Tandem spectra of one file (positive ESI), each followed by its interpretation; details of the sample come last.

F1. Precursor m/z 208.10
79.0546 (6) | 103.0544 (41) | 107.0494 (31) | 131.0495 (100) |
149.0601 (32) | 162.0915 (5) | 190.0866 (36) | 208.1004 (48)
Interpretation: Formula: undetermined. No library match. RT = 115 s

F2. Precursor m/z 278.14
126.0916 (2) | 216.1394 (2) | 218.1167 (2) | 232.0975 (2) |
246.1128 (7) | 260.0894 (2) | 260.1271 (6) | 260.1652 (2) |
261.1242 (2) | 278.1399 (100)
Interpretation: Fragments with one fitting formula: 126.0916 C7H12NO+. Formula: undetermined. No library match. RT = 114 s

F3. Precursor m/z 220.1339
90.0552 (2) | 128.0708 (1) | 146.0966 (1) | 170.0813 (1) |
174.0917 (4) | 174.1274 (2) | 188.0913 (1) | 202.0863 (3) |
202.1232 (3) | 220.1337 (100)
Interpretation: Fragments with one fitting formula: 174.1274 C12H16N+, 146.0966 C10H12N+, 128.0708 C6H10NO2+, 90.0552 C3H8NO2+. Formula: undetermined. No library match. RT = 110 s

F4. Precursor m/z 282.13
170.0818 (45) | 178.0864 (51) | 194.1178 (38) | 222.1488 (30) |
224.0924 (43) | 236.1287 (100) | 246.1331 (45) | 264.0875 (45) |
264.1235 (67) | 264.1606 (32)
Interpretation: Fragments with one fitting formula: 170.0818 C8H12NO3+. Formula: undetermined. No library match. RT = 117 s

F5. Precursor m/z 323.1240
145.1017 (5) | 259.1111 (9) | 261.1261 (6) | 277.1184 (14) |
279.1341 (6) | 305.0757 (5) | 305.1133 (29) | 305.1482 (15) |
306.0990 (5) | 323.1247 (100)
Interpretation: Fragments with one fitting formula: 145.1017 C11H13+. Formula: undetermined. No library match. RT = 101 s

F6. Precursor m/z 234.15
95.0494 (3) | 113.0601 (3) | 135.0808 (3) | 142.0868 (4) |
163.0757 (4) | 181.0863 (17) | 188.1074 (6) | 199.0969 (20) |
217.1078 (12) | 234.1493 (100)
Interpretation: Fragments with one fitting formula: 142.0868 C7H12NO2+, 135.0808 C9H11O+, 113.0601 C6H9O2+, 95.0494 C6H7O+. Formula: undetermined. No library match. RT = 111 s

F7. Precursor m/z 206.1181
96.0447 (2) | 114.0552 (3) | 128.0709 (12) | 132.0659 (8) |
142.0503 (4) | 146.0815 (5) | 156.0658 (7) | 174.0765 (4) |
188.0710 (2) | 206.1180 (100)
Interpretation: Fragments with one fitting formula: 128.0709 C6H10NO2+, 114.0552 C5H8NO2+, 96.0447 C5H6NO+. Formula: undetermined. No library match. RT = 87 s

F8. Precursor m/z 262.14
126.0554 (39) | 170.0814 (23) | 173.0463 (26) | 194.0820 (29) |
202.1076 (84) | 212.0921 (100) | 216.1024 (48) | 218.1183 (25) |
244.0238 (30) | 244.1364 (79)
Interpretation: Fragments with one fitting formula: 170.0814 C8H12NO3+, 126.0554 C6H8NO2+. Formula: undetermined. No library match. RT = 91 s

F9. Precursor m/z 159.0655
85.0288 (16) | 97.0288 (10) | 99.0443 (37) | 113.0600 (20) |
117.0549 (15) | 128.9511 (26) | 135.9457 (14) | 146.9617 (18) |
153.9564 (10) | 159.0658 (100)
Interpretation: Fragments with one fitting formula: 117.0549 C5H9O3+, 113.0600 C6H9O2+, 99.0443 C5H7O2+, 97.0288 C5H5O2+, 85.0288 C4H5O2+. Formula: undetermined. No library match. RT = 115 s

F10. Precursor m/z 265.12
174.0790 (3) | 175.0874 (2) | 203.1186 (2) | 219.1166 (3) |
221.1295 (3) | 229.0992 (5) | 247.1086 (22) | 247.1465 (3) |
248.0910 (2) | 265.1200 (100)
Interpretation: Formula: undetermined. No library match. RT = 110 s

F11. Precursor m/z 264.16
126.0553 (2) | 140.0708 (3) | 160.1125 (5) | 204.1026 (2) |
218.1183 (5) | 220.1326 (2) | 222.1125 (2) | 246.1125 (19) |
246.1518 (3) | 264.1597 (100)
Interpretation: Fragments with one fitting formula: 160.1125 C11H14N+, 140.0708 C7H10NO2+, 126.0553 C6H8NO2+. Formula: undetermined. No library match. RT = 117 s

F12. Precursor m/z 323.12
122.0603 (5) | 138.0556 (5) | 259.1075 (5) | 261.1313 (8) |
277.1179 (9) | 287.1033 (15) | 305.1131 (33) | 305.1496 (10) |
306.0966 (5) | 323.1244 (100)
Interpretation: Fragments with one fitting formula: 122.0603 C7H8NO+. Formula: undetermined. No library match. RT = 115 s

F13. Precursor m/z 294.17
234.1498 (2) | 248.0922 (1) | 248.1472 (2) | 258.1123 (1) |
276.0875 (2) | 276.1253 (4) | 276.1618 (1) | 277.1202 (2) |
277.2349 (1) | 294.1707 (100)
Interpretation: Formula: undetermined. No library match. RT = 96 s

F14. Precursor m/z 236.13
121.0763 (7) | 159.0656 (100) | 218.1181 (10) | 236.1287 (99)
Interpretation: Formula: undetermined. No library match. RT = 103 s

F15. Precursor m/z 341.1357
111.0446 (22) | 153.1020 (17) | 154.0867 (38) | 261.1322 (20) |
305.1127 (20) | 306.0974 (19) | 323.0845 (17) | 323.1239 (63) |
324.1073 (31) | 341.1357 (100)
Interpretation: Fragments with one fitting formula: 154.0867 C8H12NO2+, 111.0446 C6H7O2+. Formula: undetermined. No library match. RT = 112 s

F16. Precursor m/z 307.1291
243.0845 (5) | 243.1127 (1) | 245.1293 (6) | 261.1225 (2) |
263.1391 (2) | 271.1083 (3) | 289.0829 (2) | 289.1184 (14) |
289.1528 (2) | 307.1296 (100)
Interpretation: Formula: undetermined. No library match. RT = 100 s

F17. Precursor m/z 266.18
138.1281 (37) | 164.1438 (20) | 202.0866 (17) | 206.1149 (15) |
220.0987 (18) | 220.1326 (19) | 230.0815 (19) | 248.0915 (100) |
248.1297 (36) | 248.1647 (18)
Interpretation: Formula: undetermined. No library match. RT = 107 s

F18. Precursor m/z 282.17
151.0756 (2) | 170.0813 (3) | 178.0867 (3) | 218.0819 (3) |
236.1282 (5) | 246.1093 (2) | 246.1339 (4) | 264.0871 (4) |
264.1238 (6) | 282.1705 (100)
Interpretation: Fragments with one fitting formula: 170.0813 C8H12NO3+. Formula: undetermined. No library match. RT = 113 s

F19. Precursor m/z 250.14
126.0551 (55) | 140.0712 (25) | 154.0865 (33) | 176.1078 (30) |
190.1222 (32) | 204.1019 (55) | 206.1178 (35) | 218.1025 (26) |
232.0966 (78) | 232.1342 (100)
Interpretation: Fragments with one fitting formula: 154.0865 C8H12NO2+, 140.0712 C7H10NO2+, 126.0551 C6H8NO2+. Formula: undetermined. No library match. RT = 92 s

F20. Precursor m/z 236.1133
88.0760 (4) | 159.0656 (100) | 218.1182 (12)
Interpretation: Fragments with one fitting formula: 159.0656 C7H11O4+. Formula: undetermined. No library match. RT = 85 s

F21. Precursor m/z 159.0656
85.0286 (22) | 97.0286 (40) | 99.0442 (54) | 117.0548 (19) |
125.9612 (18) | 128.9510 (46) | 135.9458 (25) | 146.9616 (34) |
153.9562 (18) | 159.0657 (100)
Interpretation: Fragments with one fitting formula: 117.0548 C5H9O3+, 99.0442 C5H7O2+, 97.0286 C5H5O2+, 85.0286 C4H5O2+. Formula: undetermined. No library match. RT = 84 s

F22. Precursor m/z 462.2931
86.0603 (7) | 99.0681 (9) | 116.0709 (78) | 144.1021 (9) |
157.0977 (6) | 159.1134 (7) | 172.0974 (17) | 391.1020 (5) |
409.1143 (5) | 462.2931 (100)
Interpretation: Fragments with one fitting formula: 172.0974 C8H14NO3+, 159.1134 C7H15N2O2+, 157.0977 C7H13N2O2+, 144.1021 C7H14NO2+, 116.0709 C5H10NO2+, 86.0603 C4H8NO+. Formula: undetermined. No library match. RT = 104 s

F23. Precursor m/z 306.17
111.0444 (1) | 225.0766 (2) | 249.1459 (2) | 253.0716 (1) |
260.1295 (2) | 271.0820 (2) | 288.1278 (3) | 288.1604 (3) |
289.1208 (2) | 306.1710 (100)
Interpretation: Fragments with one fitting formula: 111.0444 C6H7O2+. Formula: undetermined. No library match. RT = 111 s

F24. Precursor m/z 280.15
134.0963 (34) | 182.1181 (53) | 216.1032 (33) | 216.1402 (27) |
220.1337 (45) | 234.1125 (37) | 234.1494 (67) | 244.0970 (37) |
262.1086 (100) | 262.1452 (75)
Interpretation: Formula: undetermined. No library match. RT = 113 s

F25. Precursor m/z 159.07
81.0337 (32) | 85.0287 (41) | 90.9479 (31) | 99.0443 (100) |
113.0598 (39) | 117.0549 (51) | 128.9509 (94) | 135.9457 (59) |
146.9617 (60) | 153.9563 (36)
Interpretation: Reads as inorganic or metal-containing ion. A better scan would help confirm this. RT = 109 s

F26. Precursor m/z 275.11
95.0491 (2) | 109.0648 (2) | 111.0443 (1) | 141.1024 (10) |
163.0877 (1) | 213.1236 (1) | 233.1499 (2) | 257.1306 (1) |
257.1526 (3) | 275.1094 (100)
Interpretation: Fragments with one fitting formula: 141.1024 C7H13N2O+, 111.0443 C6H7O2+, 109.0648 C7H9O+, 95.0491 C6H7O+. Formula: undetermined. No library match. RT = 83 s

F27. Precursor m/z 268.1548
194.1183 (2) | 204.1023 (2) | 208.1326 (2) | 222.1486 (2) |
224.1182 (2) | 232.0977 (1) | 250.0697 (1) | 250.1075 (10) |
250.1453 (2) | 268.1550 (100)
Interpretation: Formula: undetermined. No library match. RT = 104 s

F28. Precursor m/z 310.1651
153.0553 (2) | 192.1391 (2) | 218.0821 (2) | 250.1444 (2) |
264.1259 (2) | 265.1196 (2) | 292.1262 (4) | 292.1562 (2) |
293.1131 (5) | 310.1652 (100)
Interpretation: Fragments with one fitting formula: 153.0553 C8H9O3+. Formula: undetermined. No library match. RT = 108 s

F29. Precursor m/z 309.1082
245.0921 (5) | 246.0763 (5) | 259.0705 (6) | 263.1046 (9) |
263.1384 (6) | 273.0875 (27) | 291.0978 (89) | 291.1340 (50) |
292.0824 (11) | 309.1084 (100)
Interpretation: Formula: undetermined. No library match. RT = 93 s

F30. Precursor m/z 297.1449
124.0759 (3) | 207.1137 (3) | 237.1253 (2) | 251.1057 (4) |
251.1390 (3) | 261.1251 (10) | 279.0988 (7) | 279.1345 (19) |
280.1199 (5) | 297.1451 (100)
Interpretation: Fragments with one fitting formula: 124.0759 C7H10NO+. Formula: undetermined. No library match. RT = 112 s

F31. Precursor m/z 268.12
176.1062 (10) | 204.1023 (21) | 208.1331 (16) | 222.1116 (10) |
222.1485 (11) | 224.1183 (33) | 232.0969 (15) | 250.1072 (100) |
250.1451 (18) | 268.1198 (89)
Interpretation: Probably not a sample metabolite as such: calcium adduct ion, CaC10H23NO3Na+. RT = 118 s

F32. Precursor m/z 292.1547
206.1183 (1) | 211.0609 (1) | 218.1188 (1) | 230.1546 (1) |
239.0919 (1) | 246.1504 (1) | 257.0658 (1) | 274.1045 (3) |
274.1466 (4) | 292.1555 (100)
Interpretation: Formula: undetermined. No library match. RT = 102 s

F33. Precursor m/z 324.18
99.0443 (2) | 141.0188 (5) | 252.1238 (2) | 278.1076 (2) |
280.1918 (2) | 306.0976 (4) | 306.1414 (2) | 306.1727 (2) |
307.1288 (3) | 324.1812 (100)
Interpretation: Fragments with one fitting formula: 141.0188 C6H5O4+, 99.0443 C5H7O2+. Formula: undetermined. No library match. RT = 103 s

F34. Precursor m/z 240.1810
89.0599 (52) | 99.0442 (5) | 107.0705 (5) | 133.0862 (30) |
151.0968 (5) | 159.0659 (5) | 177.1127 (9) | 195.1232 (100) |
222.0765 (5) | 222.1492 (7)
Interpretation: Fragments with one fitting formula: 151.0968 C6H15O4+. Formula: undetermined. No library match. RT = 94 s

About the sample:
Source given for the study: environmental samples
Mass spectrometer: Q Exactive
Setting: coral reef, Moorea
Extract: solid-phase extraction (PPL)
Material: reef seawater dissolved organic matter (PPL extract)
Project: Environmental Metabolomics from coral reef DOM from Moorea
